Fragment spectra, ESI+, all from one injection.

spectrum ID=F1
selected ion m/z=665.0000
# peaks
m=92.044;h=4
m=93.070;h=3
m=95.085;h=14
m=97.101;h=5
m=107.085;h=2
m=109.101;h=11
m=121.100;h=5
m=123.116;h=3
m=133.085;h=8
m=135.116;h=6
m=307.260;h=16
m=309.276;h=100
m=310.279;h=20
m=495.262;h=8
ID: Small ions: 133.085 C6H13O3+, 109.101 C8H13+, 95.085 C7H11+. No formula scored well. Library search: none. Eluted at 1055 s.

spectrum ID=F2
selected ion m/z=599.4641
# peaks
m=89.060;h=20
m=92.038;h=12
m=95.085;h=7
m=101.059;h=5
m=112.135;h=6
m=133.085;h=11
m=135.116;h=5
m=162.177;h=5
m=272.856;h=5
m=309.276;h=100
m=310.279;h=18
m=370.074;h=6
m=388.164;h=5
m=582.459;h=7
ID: Small ions: 95.085 C7H11+, 89.060 C4H9O2+. No formula scored well. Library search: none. Eluted at 1050 s.

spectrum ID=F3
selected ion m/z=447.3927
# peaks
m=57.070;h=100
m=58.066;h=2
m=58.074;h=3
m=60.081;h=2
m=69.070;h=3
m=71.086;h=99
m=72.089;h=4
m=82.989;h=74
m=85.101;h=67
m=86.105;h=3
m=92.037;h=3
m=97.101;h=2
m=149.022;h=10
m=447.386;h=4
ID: Fragments: 82.989 H4O3P+, 71.086 C5H11+, 57.070 C4H9+. C26H56O3P+; most likely C26H55O3P as [M+H]+. No structure assigned. Eluted at 1076 s.
Structure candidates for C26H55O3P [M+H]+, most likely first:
  ditridecyl hydrogen phosphite, CCCCCCCCCCCCCOP(O)OCCCCCCCCCCCCC, p=0.30
  bis(11-methyldodecyl) hydrogen phosphite, CC(C)CCCCCCCCCCOP(O)OCCCCCCCCCCC(C)C, p=0.07
  octyl bis(3,5,5-trimethylhexyl) phosphite, CCCCCCCCOP(OCCC(C)CC(C)(C)C)OCCC(C)CC(C)(C)C, p=0.04
  decyl dioctyl phosphite, CCCCCCCCCCOP(OCCCCCCCC)OCCCCCCCC, p=0.04
  CC(C)CCCCCCCOP(OCCCCCC(C)C)OCCCCCC(C)C (in silico), p=0.03
  other, p=0.52

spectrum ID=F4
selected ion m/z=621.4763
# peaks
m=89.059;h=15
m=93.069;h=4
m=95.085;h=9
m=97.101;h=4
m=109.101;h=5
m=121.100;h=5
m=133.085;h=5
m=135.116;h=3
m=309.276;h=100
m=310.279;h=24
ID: Small ions: 133.085 C6H13O3+, 95.085 C7H11+, 89.059 C4H9O2+. No formula scored well. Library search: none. Eluted at 1067 s.

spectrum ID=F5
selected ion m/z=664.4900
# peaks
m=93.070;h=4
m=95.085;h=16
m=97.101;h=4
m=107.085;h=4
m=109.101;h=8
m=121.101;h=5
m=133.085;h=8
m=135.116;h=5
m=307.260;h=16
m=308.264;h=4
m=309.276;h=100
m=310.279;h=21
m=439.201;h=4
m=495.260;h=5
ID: Small ions: 121.101 C9H13+, 109.101 C8H13+, 95.085 C7H11+. No formula scored well. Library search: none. Eluted at 1074 s.

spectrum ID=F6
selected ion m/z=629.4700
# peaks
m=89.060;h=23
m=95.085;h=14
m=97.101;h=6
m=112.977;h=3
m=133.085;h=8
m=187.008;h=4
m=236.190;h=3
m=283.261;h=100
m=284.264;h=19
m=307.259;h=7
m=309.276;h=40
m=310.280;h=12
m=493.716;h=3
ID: Small ions: 97.101 C7H13+, 95.085 C7H11+, 89.060 C4H9O2+. Formula candidates: C37H66NaO6+ (68% of fragment height). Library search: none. Eluted at 1054 s.

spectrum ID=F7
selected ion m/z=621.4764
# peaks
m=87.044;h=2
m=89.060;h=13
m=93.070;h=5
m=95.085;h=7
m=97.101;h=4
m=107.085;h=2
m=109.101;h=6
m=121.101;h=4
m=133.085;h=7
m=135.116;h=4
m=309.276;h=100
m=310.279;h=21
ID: Small ions: 109.101 C8H13+, 95.085 C7H11+, 89.060 C4H9O2+. No formula scored well. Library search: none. Eluted at 1070 s.

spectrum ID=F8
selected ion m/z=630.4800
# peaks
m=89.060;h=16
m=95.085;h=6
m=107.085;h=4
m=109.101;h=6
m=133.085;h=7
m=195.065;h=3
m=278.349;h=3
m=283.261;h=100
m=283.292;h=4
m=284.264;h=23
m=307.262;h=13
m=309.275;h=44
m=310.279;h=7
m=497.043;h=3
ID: Small ions: 109.101 C8H13+, 95.085 C7H11+, 89.060 C4H9O2+. Formula candidates: C37H64N3O5+ (69% of fragment height). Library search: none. Eluted at 1065 s.

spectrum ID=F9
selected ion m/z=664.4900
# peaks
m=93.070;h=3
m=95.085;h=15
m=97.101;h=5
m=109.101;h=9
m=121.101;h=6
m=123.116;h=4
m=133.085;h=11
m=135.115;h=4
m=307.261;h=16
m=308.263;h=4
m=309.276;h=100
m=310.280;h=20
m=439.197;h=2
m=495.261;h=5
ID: Small ions: 121.101 C9H13+, 109.101 C8H13+, 95.085 C7H11+. No formula scored well. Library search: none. Eluted at 1063 s.

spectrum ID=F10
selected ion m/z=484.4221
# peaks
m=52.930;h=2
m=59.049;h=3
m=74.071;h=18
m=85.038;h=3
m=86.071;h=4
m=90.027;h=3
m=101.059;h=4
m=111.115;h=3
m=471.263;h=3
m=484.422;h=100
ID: Small ions: 101.059 C5H9O2+, 86.071 C3H8N3+, 74.071 C2H8N3+. Formula candidates: C31H54N3O+ (43% of fragment height). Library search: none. Eluted at 1067 s.

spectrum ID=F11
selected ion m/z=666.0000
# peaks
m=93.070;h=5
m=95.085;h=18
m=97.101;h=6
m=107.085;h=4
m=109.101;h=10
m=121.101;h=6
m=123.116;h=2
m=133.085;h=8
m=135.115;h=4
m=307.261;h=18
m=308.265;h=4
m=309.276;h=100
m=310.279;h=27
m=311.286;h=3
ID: Small ions: 109.101 C8H13+, 97.101 C7H13+, 95.085 C7H11+. No formula scored well. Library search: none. Eluted at 1072 s.

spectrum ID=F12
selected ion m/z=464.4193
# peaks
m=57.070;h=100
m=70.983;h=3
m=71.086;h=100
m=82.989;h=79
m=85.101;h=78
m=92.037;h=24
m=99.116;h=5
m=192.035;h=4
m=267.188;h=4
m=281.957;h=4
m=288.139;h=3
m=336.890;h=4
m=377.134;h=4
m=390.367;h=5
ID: Ion formula probably C26H59NO3P+. Another ion of the same compound would help confirm this. Eluted at 1060 s.

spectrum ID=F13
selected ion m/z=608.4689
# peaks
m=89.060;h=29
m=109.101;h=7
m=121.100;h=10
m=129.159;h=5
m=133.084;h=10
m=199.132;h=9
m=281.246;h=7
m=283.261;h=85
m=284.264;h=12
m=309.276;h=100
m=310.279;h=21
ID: Fragment formulas: 283.261 C18H35O2+, 281.246 C18H33O2+, 199.132 C11H19O3+, 121.100 C9H13+, 109.101 C8H13+. C32H66NO9+; most likely C32H62O9 as [M+NH4]+. No structure assigned. Eluted at 1065 s.

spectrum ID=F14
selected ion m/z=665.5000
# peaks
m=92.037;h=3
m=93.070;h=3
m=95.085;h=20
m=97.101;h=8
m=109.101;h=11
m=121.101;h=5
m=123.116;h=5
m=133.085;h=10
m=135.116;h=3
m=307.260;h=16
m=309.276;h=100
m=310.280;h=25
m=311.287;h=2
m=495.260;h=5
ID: Small ions: 133.085 C6H13O3+, 109.101 C8H13+, 95.085 C7H11+. No formula scored well. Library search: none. Eluted at 1055 s.

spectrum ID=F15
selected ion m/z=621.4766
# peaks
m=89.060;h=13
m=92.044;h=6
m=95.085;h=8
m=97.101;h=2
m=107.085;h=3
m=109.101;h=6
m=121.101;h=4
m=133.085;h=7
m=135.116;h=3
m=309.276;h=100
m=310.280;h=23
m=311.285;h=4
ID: Small ions: 109.101 C8H13+, 95.085 C7H11+, 89.060 C4H9O2+. No formula scored well. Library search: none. Eluted at 1063 s.

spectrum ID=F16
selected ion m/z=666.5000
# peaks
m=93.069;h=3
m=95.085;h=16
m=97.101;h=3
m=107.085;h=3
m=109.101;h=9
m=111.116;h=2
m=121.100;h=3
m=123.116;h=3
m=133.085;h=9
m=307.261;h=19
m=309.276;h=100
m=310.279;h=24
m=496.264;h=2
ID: Ion formula probably C35H70NO10+. What was isolated is the M+2 isotope of that ion. Eluted at 1052 s.

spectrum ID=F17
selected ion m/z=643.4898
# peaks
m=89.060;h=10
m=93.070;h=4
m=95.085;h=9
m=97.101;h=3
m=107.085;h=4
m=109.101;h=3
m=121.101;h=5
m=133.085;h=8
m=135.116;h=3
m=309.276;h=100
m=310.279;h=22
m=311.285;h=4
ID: Small ions: 133.085 C6H13O3+, 95.085 C7H11+, 89.060 C4H9O2+. Formula candidates: C40H67O6+ (83% of fragment height). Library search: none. Eluted at 1061 s.

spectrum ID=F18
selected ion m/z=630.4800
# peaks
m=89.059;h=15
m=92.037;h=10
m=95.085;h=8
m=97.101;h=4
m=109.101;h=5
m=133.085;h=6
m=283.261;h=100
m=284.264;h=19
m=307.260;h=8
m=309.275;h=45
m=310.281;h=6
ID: Small ions: 133.085 C6H13O3+, 95.085 C7H11+, 89.059 C4H9O2+. No formula scored well. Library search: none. Eluted at 1054 s.

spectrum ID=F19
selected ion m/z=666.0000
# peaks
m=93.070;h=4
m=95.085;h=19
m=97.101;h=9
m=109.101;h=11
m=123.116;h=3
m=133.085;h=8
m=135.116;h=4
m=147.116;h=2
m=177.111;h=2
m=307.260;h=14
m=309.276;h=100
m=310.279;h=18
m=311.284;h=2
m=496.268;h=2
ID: Small ions: 109.101 C8H13+, 97.101 C7H13+, 95.085 C7H11+. No formula scored well. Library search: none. Eluted at 1050 s.

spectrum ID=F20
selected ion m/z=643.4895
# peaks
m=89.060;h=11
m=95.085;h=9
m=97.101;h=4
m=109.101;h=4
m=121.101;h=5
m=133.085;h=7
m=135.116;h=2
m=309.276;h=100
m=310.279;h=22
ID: Small ions: 121.101 C9H13+, 95.085 C7H11+, 89.060 C4H9O2+. No formula scored well. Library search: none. Eluted at 1051 s.

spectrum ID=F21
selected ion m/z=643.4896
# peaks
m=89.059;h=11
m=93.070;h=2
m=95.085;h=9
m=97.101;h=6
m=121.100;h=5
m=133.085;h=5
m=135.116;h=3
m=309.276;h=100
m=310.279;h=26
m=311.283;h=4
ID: Small ions: 97.101 C7H13+, 95.085 C7H11+, 89.059 C4H9O2+. No formula scored well. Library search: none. Eluted at 1070 s.

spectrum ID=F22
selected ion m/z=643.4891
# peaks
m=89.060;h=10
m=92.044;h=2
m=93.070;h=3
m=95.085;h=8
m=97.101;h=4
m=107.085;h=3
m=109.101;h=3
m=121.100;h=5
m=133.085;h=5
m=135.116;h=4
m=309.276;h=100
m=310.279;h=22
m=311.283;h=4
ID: Small ions: 121.100 C9H13+, 95.085 C7H11+, 89.060 C4H9O2+. No formula scored well. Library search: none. Eluted at 1074 s.

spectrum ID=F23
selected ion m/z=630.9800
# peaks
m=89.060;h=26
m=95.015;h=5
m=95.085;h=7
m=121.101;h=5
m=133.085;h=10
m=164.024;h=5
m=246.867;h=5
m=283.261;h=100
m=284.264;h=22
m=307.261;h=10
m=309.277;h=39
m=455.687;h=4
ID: Small ions: 133.085 C6H13O3+, 95.085 C7H11+, 89.060 C4H9O2+. No formula scored well. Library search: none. Eluted at 1052 s.

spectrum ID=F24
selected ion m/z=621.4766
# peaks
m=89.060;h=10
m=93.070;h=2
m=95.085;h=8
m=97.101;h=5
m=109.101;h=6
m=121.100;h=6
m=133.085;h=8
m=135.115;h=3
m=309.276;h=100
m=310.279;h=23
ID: Small ions: 109.101 C8H13+, 95.085 C7H11+, 89.060 C4H9O2+. No formula scored well. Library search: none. Eluted at 1074 s.

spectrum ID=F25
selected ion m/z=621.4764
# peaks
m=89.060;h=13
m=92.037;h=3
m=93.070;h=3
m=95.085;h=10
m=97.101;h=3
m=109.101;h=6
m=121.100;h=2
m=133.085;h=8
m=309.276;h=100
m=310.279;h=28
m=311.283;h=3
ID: Small ions: 109.101 C8H13+, 95.085 C7H11+, 89.060 C4H9O2+. No formula scored well. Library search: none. Eluted at 1052 s.

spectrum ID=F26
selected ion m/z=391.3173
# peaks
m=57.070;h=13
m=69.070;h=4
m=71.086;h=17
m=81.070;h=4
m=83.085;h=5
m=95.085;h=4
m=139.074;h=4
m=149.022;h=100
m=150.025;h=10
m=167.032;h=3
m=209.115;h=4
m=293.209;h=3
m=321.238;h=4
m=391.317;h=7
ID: Fragment formulas: 83.085 C6H11+, 71.086 C5H11+, 69.070 C5H9+, 57.070 C4H9+. The ion is C25H43O3+. Eluted at 1065 s.

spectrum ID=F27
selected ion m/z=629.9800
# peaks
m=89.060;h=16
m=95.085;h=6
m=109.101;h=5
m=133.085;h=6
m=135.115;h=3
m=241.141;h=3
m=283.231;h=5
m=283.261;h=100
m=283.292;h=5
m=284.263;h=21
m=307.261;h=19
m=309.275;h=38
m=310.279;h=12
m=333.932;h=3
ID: Small ions: 95.085 C7H11+, 89.060 C4H9O2+. No formula scored well. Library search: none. Eluted at 1069 s.

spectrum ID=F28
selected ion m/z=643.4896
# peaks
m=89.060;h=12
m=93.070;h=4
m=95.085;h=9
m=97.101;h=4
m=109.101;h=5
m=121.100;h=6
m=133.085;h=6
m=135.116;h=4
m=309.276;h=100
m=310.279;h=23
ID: Small ions: 121.100 C9H13+, 95.085 C7H11+, 89.060 C4H9O2+. No formula scored well. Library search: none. Eluted at 1063 s.

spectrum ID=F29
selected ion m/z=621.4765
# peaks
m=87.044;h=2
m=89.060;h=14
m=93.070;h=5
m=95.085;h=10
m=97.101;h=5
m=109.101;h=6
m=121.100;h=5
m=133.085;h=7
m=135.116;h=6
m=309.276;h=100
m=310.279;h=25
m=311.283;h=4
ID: Small ions: 135.116 C10H15+, 95.085 C7H11+, 89.060 C4H9O2+. No formula scored well. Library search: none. Eluted at 1059 s.

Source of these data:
Species: Theonella swinhoei
Acquired on: Q Exactive
Study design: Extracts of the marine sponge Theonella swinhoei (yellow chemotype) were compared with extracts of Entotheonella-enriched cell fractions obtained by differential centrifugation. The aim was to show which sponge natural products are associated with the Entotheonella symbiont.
Material: whole sponge extract
Strain: yellow chemotype
Dataset: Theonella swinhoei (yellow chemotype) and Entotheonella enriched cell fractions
